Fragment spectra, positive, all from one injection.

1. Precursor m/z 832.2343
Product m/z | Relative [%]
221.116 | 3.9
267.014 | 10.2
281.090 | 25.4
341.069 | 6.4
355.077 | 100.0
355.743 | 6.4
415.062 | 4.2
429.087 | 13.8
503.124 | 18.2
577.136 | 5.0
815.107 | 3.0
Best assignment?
Likely siloxane background ion. A better scan would help confirm this. Confidence 0.93. Elutes at 3818 s.

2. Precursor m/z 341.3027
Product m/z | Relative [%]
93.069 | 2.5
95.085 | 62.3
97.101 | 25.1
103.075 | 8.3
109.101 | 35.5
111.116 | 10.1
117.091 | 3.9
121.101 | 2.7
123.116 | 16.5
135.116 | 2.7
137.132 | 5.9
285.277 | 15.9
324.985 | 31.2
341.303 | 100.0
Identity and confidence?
Likely the lipid MG 18:0 (C21H42O4, [M+H-H2O]+). Confidence 0.81. Elutes at 3824 s.
Assigned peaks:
93.069 C7H9+
95.085 C7H11+
97.101 C7H13+
103.075 C5H11O2+
109.101 C8H13+
111.116 C8H15+
117.091 C6H13O2+
121.101 C9H13+
123.116 C9H15+
135.116 C10H15+
137.132 C10H17+
285.277 C18H37O2+ (loss of C3H4O)
341.303 C21H41O3+ (precursor)

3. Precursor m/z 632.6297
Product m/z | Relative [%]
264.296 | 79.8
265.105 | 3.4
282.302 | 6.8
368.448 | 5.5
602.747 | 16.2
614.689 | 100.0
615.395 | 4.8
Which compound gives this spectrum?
Ion formula C42H82NO2+; adduct and structure open. A better scan would help confirm this. Much of the strong signal is not assigned to this ion. Elutes at 3853 s.

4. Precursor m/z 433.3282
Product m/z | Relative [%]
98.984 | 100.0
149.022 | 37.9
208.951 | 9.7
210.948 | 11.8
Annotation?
Tentative composition C27H45O4+. Much of the strong signal is not assigned to this ion. Elutes at 3861 s.

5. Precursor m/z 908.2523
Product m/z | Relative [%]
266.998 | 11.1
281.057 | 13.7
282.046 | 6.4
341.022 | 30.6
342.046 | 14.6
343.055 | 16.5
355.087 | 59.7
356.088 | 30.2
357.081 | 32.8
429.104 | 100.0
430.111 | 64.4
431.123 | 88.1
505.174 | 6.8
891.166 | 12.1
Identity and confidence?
Likely siloxane background ion. A better scan would help confirm this. Confidence 0.93. Elutes at 3911 s.

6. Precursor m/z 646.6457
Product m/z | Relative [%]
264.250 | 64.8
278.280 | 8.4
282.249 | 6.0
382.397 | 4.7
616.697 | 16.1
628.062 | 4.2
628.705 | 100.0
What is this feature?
Ion formula C43H84NO2+; adduct and structure open. A better scan would help confirm this. Much of the strong signal is not assigned to this ion. Elutes at 3919 s.

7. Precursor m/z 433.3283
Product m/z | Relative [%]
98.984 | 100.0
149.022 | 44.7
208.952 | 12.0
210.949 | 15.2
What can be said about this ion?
Tentative composition C27H45O4+. Much of the strong signal is not assigned to this ion. Elutes at 3950 s.

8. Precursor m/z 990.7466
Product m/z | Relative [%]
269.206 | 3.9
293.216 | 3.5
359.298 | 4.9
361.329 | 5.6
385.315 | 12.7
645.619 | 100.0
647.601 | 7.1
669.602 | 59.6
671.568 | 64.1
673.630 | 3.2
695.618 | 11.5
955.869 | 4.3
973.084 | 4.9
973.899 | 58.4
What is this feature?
Ion formula C65H100NO6+; adduct and structure open. Class: Glycerolipids. A better scan would help confirm this. Confidence 0.97. Elutes at 3981 s.
Assigned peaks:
361.329 C21H45O4+
645.619 C46H79N+•

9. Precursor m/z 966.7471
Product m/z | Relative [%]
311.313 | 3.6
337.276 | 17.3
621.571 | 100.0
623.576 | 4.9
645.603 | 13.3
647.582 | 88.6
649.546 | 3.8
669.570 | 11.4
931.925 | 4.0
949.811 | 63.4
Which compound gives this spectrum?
Ion formula C63H100NO6+; adduct and structure open. A better scan would help confirm this. Elutes at 3989 s.

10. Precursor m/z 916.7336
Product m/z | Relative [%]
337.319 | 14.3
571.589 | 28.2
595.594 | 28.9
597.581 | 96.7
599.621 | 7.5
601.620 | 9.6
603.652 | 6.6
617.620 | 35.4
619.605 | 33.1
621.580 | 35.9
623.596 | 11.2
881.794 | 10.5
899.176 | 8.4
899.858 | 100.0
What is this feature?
Tentative composition C59H98NO6+. Elutes at 3990 s.

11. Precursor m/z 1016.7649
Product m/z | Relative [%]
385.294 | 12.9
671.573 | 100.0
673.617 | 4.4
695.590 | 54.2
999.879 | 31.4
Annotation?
Ion C67H102NO6+, likely [M+NH4]+ of C67H98O6; structure open. Class: Glycerolipids. A better scan would help confirm this. Confidence 0.91. Elutes at 4004 s.
Assigned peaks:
385.294 C22H41O5+
671.573 C47H75O2+

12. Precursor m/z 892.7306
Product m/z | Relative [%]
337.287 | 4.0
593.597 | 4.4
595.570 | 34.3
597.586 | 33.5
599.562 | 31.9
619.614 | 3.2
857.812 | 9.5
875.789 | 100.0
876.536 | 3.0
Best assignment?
Ion formula C57H98NO6+; adduct and structure open. A better scan would help confirm this. Much of the strong signal is not assigned to this ion. Elutes at 4009 s.

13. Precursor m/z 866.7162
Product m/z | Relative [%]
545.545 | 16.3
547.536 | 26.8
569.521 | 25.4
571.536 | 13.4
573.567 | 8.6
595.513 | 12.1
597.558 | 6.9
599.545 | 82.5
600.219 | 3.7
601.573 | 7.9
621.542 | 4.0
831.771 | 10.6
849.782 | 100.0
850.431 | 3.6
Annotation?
Tentative composition C55H96NO6+. Elutes at 4011 s.

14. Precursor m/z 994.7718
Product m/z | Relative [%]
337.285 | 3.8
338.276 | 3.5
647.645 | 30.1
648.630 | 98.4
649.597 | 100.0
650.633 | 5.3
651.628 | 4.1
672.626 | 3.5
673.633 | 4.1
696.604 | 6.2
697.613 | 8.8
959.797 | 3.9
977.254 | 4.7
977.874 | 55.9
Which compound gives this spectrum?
Tentative composition C65H102NO6+. The selected precursor is its M+2 isotope peak. Elutes at 4020 s.

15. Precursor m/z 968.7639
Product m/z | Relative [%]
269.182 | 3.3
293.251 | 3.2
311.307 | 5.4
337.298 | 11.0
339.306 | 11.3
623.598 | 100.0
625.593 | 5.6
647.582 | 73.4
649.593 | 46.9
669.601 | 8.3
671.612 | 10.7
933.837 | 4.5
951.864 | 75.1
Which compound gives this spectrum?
Tentative composition C63H102NO6+. Confidence 0.80. Elutes at 4056 s.
Assigned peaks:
623.598 C43H77NO+•
647.582 C41H77NO4+•
669.601 C41H81O6+

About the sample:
Sample origin: Mus musculus
Mass spectrometer: LTQ Orbitrap Velos Pro
Material: lung
Time: 7 days
Method: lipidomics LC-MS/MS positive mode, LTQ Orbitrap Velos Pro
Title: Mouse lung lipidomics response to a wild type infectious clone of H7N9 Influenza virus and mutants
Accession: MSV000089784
